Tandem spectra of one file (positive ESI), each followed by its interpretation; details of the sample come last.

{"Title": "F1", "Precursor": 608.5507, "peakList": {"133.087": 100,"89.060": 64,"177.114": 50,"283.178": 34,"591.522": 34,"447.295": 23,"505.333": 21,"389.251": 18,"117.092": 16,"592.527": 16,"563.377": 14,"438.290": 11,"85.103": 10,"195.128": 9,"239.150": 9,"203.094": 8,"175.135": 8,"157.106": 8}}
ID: Best ion formula, uncertain: C34H74NO7+. Observed at 10.6 min.
Structure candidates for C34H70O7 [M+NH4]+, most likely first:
- CCCCCCCCCCCCCCCCCCCCCCOCCOCCOCCOCCOCCOCCO (in silico), p=0.15
- not listed, p=0.85
Fragment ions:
- m/z 117.092 C6H13O2+
- m/z 239.150 C10H23O6+
- m/z 591.522 C34H71O7+ (loss of NH3)

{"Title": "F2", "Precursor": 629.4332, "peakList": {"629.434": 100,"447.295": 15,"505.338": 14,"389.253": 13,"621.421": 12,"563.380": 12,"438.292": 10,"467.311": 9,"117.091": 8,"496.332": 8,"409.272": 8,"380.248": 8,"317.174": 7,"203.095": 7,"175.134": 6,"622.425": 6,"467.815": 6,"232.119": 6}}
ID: Fragments with one fitting formula: 117.091 C6H13O2+. Observed at 10.7 min.

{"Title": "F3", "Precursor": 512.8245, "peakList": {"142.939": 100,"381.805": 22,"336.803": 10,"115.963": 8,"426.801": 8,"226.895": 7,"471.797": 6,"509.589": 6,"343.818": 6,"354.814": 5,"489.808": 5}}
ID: Likely inorganic or metal-containing ion. Observed at 10.8 min.

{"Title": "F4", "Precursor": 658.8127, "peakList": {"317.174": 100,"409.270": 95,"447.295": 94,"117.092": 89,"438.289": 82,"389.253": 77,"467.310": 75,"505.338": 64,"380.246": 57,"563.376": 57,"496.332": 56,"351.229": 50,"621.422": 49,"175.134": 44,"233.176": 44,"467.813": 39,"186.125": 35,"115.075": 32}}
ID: Fragments with one fitting formula: 117.092 C6H13O2+. Observed at 11.2 min.

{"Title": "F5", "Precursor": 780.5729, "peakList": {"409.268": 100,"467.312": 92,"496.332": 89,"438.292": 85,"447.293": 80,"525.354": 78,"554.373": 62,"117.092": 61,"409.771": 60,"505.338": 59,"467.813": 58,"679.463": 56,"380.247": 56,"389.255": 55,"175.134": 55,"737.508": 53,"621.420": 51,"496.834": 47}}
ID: Fragments with one fitting formula: 117.092 C6H13O2+. Observed at 11.6 min.

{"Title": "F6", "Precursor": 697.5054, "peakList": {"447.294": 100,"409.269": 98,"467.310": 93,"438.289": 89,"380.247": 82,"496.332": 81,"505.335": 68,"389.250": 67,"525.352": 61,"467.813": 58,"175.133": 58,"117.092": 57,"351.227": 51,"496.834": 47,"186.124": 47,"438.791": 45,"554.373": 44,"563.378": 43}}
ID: Fragments with one fitting formula: 117.092 C6H13O2+. Observed at 12.0 min.

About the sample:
Source: Homo sapiens
Acquired on: maXis
Preparation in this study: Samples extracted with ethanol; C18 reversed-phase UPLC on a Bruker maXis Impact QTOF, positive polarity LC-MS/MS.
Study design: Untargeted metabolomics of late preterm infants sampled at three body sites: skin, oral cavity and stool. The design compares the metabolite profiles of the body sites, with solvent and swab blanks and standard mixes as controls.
Sample metadata: material: oral cavity swab; clinical group: healthy late preterm infant; method: C18 RP-UPLC maXis Impact positive mode
